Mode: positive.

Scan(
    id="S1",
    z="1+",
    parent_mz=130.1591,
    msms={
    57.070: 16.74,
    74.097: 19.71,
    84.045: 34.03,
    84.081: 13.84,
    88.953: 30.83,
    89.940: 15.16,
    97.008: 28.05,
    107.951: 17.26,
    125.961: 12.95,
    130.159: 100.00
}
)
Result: Ion formula C8H20N+; adduct and structure open. This scan alone may not settle the call. Some main peaks are unassigned, so the spectrum may be mixed. tR 1.1 min.

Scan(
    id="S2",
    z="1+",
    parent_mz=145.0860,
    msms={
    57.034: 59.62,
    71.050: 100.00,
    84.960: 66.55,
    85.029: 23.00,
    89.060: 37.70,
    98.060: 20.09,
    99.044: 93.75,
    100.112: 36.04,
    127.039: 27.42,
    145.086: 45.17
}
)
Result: C7H13O3+; most likely C7H12O3 as [M+H]+. No structure assigned. (p = 0.76). tR 1.1 min.
Peak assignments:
  m/z 57.034 C3H5O+ loss of C4H8O2
  m/z 71.050 C4H7O+ loss of C3H6O2
  m/z 85.029 C4H5O2+ loss of C3H8O
  m/z 89.060 C4H9O2+ loss of C3H4O
  m/z 99.044 C5H7O2+ loss of C2H6O
  m/z 145.086 C7H13O3+ (precursor)

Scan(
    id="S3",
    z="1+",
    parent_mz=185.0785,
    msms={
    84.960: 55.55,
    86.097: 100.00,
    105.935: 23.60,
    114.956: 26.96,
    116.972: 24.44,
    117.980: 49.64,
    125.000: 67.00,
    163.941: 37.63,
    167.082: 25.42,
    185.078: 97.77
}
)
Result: Unknown. tR 1.1 min.

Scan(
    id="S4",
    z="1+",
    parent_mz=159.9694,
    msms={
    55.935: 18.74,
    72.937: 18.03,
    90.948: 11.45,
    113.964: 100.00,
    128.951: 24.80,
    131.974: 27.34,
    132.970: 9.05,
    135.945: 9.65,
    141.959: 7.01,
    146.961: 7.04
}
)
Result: Likely inorganic or metal-containing ion. (p = 0.80). tR 1.2 min.

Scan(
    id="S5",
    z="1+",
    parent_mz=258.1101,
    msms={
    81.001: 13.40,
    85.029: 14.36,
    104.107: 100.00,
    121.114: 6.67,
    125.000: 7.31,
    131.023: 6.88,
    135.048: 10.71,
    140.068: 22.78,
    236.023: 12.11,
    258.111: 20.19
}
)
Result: Ion formula C8H21NO6P+; adduct and structure open. This scan alone may not settle the call. (p = 0.90). tR 1.2 min.
Peak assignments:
  m/z 85.029 C4H5O2+
  m/z 104.107 C5H14NO+
  m/z 125.000 C2H6O4P+
  m/z 258.111 C8H21NO6P+ (precursor)

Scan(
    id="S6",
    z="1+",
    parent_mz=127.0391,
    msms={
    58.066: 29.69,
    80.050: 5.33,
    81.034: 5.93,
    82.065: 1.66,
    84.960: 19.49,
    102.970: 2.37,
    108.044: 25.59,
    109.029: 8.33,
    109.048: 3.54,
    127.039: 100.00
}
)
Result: Ion formula C6H7O3+; adduct and structure open. tR 1.2 min.

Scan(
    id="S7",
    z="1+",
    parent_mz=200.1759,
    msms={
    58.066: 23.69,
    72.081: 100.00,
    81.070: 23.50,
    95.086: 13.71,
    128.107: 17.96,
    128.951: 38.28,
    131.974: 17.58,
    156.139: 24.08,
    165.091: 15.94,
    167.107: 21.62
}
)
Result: Best ion formula, uncertain: C10H22N3O+. (p = 0.78). tR 1.2 min.
Peak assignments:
  m/z 58.066 C3H8N+
  m/z 72.081 C4H10N+
  m/z 81.070 C6H9+
  m/z 95.086 C7H11+
  m/z 128.107 C7H14NO+ loss of C3H8N2
  m/z 156.139 C9H18NO+ loss of CH4N2

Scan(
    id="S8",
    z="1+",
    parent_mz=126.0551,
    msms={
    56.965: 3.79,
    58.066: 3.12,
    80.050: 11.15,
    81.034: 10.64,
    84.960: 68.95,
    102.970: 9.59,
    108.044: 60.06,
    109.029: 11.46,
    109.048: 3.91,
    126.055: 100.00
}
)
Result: C6H8NO2+; most likely C6H7NO2 as [M+H]+. No structure assigned. Likely class: Phenols. (p = 0.96). tR 1.2 min.
Candidates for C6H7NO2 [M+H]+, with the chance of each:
  4-aminobenzene-1,3-diol, Nc1ccc(O)cc1O, p=0.11
  4-Aminocatechol, Nc1ccc(O)c(O)c1, p=0.11
  3-aminobenzene-1,2-diol, Nc1cccc(O)c1O, p=0.07
  2-aminobenzene-1,3-diol, Nc1c(O)cccc1O, p=0.05
  aminohydroquinone, Nc1cc(O)ccc1O, p=0.04
  none of these, p=0.62
Peak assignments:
  m/z 80.050 C5H6N+ loss of CH2O2
  m/z 81.034 C5H5O+ loss of CH3NO
  m/z 108.044 C6H6NO+ loss of H2O
  m/z 109.029 C6H5O2+ loss of NH3
  m/z 126.055 C6H8NO2+ (precursor)

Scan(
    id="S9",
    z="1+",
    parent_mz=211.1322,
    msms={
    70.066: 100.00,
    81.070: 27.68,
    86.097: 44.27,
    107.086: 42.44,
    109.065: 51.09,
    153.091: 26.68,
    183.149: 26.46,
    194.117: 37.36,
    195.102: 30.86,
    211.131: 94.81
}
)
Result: Small ions: 153.091 C9H13O2+, 109.065 C7H9O+, 107.086 C8H11+, 86.097 C5H12N+, 81.070 C6H9+. Possible markers: 86.097 (leucine or isoleucine immonium). tR 1.2 min.

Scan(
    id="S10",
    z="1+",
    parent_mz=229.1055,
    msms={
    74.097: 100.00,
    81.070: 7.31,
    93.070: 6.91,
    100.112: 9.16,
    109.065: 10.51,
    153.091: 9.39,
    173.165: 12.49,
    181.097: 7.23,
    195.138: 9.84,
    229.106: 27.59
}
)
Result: Small ions: 153.091 C9H13O2+, 109.065 C7H9O+, 93.070 C7H9+, 81.070 C6H9+, 74.097 C4H12N+. tR 1.2 min.

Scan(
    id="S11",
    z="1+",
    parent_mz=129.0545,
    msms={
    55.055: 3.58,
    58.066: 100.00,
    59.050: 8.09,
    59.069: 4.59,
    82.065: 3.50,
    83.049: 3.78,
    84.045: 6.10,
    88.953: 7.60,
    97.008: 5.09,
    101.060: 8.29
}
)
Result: Best ion formula, uncertain: C6H9O3+. Some main peaks are unassigned, so the spectrum may be mixed. tR 1.2 min.

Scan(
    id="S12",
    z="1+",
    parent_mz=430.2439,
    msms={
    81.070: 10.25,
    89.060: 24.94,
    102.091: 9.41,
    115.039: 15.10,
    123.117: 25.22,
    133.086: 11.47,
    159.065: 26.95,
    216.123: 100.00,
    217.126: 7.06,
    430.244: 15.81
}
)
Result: Likely COC(=O)CCC(=O)OCCN1C(C)(C)CC(OC(=O)CCC(=O)OC)CC1(C)C (C21H35NO8, [M+H]+). (p = 0.76). tR 1.2 min.
Candidates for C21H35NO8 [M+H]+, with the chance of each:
  COC(=O)CCC(=O)OCCN1C(C)(C)CC(OC(=O)CCC(=O)OC)CC1(C)C, p=0.76
  none of these, p=0.24
Peak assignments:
  m/z 81.070 C6H9+
  m/z 89.060 C4H9O2+ (*CCC(=O)OC)
  m/z 102.091 C5H12NO+
  m/z 115.039 C5H7O3+ (*C(=O)CCC(=O)OC)
  m/z 123.117 C9H15+
  m/z 133.086 C6H13O3+
  m/z 159.065 C7H11O4+ (*CCOC(=O)CCC(=O)OC)
  m/z 216.123 C10H18NO4+
  m/z 430.244 C21H36NO8+ (precursor)

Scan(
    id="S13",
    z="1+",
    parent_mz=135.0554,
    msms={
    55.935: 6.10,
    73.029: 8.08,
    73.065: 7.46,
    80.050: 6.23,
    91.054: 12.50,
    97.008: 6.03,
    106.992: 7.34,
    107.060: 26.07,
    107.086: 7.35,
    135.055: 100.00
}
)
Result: Ion formula C7H7N2O+; adduct and structure open. tR 1.3 min.

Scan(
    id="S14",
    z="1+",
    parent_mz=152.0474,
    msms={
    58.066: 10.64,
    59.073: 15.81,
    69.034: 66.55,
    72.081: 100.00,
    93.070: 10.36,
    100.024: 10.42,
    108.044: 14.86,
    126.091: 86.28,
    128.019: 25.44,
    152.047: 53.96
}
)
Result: Best ion formula, uncertain: C6H11KNO+. This ion alone may not settle the call. (p = 0.85). tR 1.3 min.
Peak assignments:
  m/z 58.066 C3H8N+ loss of C3H3KO
  m/z 69.034 C4H5O+ loss of C2H6KN
  m/z 72.081 C4H10N+ loss of C2HKO
  m/z 152.047 C6H11KNO+ (precursor)

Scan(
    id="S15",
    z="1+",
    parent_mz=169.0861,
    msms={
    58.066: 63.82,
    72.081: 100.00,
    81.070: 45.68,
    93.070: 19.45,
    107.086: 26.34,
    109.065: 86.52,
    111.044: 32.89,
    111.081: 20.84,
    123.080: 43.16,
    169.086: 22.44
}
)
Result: C9H13O3+; most likely C9H12O3 as [M+H]+. No structure assigned. (p = 0.90). tR 1.3 min.
Peak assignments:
  m/z 81.070 C6H9+ loss of C3H4O3
  m/z 93.070 C7H9+ loss of C2H4O3
  m/z 107.086 C8H11+ loss of CH2O3
  m/z 109.065 C7H9O+ loss of C2H4O2
  m/z 111.044 C6H7O2+ loss of C3H6O
  m/z 111.081 C7H11O+ loss of C2H2O2
  m/z 123.080 C8H11O+ loss of CH2O2
  m/z 169.086 C9H13O3+ (precursor)

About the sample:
Species: Homo sapiens
MS platform: Q Exactive
Material: human milk
Tags: Human milk, Breastmilk
MassIVE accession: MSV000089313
